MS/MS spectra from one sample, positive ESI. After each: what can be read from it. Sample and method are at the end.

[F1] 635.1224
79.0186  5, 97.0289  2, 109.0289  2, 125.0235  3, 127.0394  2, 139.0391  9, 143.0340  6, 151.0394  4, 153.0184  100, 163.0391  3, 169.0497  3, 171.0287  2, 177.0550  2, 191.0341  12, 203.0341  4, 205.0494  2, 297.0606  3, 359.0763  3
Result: Small ions: 143.0340 C6H7O4+, 139.0391 C7H7O3+. Tentative formulas, best first: C26H28NaO17+ (95% of fragment height). The first would be C26H28O17 as [M+Na]+. Collision energy 27.5.

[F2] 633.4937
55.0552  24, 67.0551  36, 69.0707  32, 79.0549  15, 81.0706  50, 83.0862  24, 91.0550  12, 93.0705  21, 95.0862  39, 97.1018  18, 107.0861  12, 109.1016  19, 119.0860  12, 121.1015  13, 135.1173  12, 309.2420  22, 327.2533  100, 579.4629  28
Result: Losses from the precursor: 3 H2O to 579.4629. Small ions: 135.1173 C10H15+, 121.1015 C9H13+, 119.0860 C9H11+, 109.1016 C8H13+, 107.0861 C8H11+, 97.1018 C7H13+, 95.0862 C7H11+, 93.0705 C7H9+. Collision energy 27.5.

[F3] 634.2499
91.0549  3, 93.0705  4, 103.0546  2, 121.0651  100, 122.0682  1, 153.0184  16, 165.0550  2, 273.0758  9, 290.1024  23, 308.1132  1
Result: Small ions: 121.0651 C8H9O+. Tentative formulas, best first: C31H40NO13+ (91% of fragment height). Collision energy 27.5.

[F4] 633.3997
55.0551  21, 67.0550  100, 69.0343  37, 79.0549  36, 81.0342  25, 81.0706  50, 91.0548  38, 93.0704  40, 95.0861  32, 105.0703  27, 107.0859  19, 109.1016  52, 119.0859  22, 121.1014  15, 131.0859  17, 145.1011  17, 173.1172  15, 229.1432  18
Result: Small ions: 131.0859 C10H11+, 119.0859 C9H11+, 109.1016 C8H13+, 107.0859 C8H11+, 105.0703 C8H9+, 95.0861 C7H11+, 93.0704 C7H9+, 91.0548 C7H7+. Collision energy 27.5.

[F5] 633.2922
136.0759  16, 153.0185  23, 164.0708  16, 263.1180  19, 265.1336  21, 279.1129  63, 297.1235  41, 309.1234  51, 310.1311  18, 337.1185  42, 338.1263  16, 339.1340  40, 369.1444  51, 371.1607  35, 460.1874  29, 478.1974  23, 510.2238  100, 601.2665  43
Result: Losses from the precursor: CH4O to 601.2665. Tentatively C=CC1=C(C)C(Cc2[nH]c(C3c4[nH]c(CC5NC(=O)C(C)=C5CCO)c(C)c4C(=O)C3C(=O)OC)c(CCC(=O)O)c2C)NC1=O (C34H40N4O8, [M+H]+). (p = 0.58). Collision energy 27.5.
Possible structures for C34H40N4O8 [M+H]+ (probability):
  C=CC1=C(C)C(Cc2[nH]c(C3c4[nH]c(CC5NC(=O)C(C)=C5CCO)c(C)c4C(=O)C3C(=O)OC)c(CCC(=O)O)c2C)NC1=O 58%
  none of these 42%

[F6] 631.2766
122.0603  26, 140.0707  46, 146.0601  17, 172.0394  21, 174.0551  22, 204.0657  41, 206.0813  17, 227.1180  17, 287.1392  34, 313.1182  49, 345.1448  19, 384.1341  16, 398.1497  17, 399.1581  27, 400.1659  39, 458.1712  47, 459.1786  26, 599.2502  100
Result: Losses from the precursor: CH4O to 599.2502. [M+H]+ of C34H38N4O8; a weak lead is C=CC1=C(C)C(=Cc2[nH]c(C3c4[nH]c(CC5NC(=O)C(C)=C5CCO)c(C)c4C(=O)C3C(=O)OC)c(CCC(=O)O)c2C)NC1=O or something close to it. (p = 0.51). Collision energy 27.5.
Possible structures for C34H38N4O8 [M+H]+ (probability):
  C=CC1=C(C)C(=Cc2[nH]c(C3c4[nH]c(CC5NC(=O)C(C)=C5CCO)c(C)c4C(=O)C3C(=O)OC)c(CCC(=O)O)c2C)NC1=O 38%
  C=CC1=C(C)C(c2[nH]c(C3c4[nH]c(Cc5[nH]c(C=O)c(C)c5CCO)c(C)c4C(=O)C3C(=O)OC)c(CCC(=O)O)c2C)NC1=O 6%
  none of these 56%

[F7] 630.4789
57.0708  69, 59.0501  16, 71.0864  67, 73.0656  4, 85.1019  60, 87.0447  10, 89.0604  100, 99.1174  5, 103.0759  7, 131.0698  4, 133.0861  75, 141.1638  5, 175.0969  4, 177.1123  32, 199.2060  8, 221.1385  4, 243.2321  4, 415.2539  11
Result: Peaks explained: 177.1123 C8H17O4+, 133.0861 C6H13O3+, 89.0604 C4H9O2+, 85.1019 C6H13+, 71.0864 C5H11+, 57.0708 C4H9+. [M+NH4]+ of C31H64O11; a weak lead is CCCCCCCCCCCOCCOCCOCCOCCOCCOCCOCCOCCOCCOCCO or something close to it. (p = 0.59). Collision energy 27.5.
Possible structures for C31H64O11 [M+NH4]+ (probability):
  CCCCCCCCCCCOCCOCCOCCOCCOCCOCCOCCOCCOCCOCCO 59%
  none of these 41%

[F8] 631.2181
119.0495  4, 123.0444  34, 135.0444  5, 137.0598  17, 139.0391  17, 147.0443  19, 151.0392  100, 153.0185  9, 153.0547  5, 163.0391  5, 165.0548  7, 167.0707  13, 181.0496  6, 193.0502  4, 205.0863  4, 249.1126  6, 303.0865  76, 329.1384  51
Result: Peaks explained: 329.1384 C19H21O5+, 303.0865 C16H15O6+, 151.0392 C8H7O3+, 147.0443 C9H7O2+, 137.0598 C8H9O2+, 123.0444 C7H7O2+. Tentative composition C35H35O11+. (p = 0.74). Collision energy 27.5.

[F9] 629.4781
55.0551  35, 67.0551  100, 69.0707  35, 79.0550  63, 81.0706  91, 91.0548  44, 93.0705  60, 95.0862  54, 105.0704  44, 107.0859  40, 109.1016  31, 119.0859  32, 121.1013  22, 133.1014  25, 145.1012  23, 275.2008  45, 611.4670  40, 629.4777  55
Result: Losses from the precursor: H2O to 611.4670. Small ions: 133.1014 C10H13+, 119.0859 C9H11+, 109.1016 C8H13+, 107.0859 C8H11+, 105.0704 C8H9+, 95.0862 C7H11+, 93.0705 C7H9+, 91.0548 C7H7+. Collision energy 27.5.

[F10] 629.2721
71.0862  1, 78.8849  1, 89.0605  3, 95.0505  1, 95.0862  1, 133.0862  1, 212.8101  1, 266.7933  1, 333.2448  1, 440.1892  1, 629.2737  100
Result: Small ions: 133.0862 C6H13O3+, 95.0862 C7H11+. Collision energy 27.5.

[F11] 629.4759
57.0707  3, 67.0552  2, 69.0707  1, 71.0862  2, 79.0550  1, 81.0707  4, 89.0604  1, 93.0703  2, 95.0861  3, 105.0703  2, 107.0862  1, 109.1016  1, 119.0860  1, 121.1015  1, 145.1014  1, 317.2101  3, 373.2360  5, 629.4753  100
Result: Peaks explained: 373.2360 C21H34NaO4+, 95.0861 C7H11+, 81.0707 C6H9+, 57.0707 C4H9+. Tentative composition C37H66NaO6+. Collision energy 27.5.

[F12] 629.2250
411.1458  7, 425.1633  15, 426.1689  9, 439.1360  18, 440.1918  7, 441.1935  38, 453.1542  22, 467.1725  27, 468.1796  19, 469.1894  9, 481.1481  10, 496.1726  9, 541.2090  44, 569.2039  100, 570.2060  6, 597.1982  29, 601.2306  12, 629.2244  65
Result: Losses from the precursor: CO to 601.2306, CH4O to 597.1982, C2H4O2 to 569.2039, C6H10O5 to 467.1725. Tentative composition C33H33N4O9+. (p = 0.59). Collision energy 27.5.

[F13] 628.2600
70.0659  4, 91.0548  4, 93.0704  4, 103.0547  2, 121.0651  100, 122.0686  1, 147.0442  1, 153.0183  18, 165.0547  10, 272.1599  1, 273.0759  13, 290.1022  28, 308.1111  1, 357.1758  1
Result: Tentative formulas, best first: C29H42NO14+ (90% of fragment height). The first would be C29H38O14 as [M+NH4]+. Assuming C29H42NO14+: fragments: 290.1022 C15H16NO5+, 153.0183 C7H5O4+, 121.0651 C8H9O+. Collision energy 27.5.

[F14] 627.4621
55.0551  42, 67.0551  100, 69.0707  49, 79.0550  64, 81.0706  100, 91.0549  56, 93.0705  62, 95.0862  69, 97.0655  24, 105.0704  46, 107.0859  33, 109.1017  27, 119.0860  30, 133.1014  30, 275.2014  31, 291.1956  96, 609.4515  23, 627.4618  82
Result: Losses from the precursor: H2O to 609.4515. Fragment formulas: 81.0706 C6H9+, 67.0551 C5H7+. Tentative composition C39H63O6+. Collision energy 27.5.

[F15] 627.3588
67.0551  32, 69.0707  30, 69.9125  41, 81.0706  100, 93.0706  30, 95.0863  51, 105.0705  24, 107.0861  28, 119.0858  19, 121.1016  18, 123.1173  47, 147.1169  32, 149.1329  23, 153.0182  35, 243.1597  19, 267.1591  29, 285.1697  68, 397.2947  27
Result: Small ions: 149.1329 C11H17+, 147.1169 C11H15+, 123.1173 C9H15+, 121.1016 C9H13+, 119.0858 C9H11+, 107.0861 C8H11+, 105.0705 C8H9+. Collision energy 27.5.

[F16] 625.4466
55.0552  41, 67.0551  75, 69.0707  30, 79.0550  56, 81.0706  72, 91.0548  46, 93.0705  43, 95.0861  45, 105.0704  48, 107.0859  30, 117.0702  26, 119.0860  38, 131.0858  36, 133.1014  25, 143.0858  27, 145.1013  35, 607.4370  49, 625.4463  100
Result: Losses from the precursor: H2O to 607.4370. Tentative composition C39H61O6+. (p = 0.81). Collision energy 27.5.

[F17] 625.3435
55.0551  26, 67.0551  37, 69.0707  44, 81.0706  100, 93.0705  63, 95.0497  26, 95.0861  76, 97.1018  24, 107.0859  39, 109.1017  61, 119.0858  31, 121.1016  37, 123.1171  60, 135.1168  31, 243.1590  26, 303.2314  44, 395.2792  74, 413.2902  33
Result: Small ions: 135.1168 C10H15+, 123.1171 C9H15+, 121.1016 C9H13+, 119.0858 C9H11+, 109.1017 C8H13+, 107.0859 C8H11+, 95.0861 C7H11+, 93.0705 C7H9+. Collision energy 27.5.

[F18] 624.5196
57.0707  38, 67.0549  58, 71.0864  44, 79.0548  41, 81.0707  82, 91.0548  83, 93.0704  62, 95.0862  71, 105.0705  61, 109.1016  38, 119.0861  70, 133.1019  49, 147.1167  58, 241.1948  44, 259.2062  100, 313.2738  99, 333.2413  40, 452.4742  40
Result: Tentative composition C37H70NO6+. Collision energy 27.5.

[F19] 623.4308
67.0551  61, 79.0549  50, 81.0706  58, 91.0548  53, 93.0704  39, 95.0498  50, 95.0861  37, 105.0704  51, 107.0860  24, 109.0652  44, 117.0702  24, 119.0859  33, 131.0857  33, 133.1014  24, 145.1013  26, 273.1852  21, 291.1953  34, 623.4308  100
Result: Small ions: 131.0857 C10H11+, 119.0859 C9H11+, 109.0652 C7H9O+, 105.0704 C8H9+, 95.0861 C7H11+, 95.0498 C6H7O+, 93.0704 C7H9+, 91.0548 C7H7+. Collision energy 27.5.

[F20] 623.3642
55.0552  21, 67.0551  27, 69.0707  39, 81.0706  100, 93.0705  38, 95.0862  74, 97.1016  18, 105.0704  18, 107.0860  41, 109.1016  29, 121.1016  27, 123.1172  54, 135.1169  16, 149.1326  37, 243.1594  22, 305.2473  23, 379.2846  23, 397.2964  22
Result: Tentative composition C30H55O13+. (p = 0.57). Collision energy 27.5.

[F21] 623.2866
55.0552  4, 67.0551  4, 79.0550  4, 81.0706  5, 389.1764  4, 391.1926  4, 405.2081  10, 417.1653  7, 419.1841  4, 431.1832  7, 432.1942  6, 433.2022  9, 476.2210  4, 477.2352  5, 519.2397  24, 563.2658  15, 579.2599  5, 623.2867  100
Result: Losses from the precursor: C2H4O2 to 563.2658. Fragment formulas: 563.2658 C34H35N4O4+, 519.2397 C32H31N4O3+. Tentative composition C36H39N4O6+. (p = 0.51). Collision energy 27.5.

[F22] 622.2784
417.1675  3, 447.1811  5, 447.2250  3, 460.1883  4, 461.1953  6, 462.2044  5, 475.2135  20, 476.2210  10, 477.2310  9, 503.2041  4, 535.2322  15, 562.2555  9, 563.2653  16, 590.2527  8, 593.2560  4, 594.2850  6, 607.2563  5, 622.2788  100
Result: Losses from the precursor: CO to 594.2850, CH4O to 590.2527, C6H10O4 to 476.2210. Collision energy 27.5.

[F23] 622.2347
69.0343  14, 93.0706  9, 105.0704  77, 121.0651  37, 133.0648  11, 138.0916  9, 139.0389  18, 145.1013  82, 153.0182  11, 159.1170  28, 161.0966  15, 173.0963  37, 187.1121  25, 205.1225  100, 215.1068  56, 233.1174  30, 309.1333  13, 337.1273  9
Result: Likely formula C26H36O16 ([M+NH4]+, ion C26H40NO16+). (p = 0.84). Collision energy 27.5.

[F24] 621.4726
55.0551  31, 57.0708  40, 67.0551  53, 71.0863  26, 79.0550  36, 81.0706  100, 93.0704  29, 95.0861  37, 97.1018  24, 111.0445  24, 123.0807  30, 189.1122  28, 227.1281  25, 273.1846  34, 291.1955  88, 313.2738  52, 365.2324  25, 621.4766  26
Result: [M+H-H2O]+ of C37H66O8; a weak lead is CCCCCCCCCCCCCCCC(=O)OCC(CO)OC(=O)CC=CCC1C(O)CC(O)C1C=CC(O)CCCCC or something close to it. (p = 0.51). Collision energy 27.5.
Possible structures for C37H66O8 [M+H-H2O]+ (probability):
  CCCCCCCCCCCCCCCC(=O)OCC(CO)OC(=O)CC=CCC1C(O)CC(O)C1C=CC(O)CCCCC 10%
  CCCCCCCCCCCCCCCC(=O)OC(CO)COC(=O)CC=CCC1C(O)CC(O)C1C=CC(O)CCCCC 7%
  CCCCCCCCCCCCCCCC(=O)OCC(O)COC(=O)CC=CCC1C(O)CC(O)C1C=CC(O)CCCCC 6%
  none of these 77%

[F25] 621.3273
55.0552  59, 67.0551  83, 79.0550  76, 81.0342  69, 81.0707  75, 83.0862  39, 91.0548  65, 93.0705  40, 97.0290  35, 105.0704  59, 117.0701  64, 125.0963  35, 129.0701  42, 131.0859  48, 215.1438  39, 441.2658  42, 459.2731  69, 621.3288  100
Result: Losses from the precursor: C6H12O6 to 441.2658. Small ions: 131.0859 C10H11+, 129.0701 C10H9+, 125.0963 C8H13O+, 117.0701 C9H9+, 105.0704 C8H9+, 97.0290 C5H5O2+, 93.0705 C7H9+, 91.0548 C7H7+. Collision energy 27.5.

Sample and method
Organism listed for the study: Calliandra haematocephala
Acquired on: Q Exactive
Title: Reference metabolome of Calliandra haematocephala, several tissues, redundant spectra removed
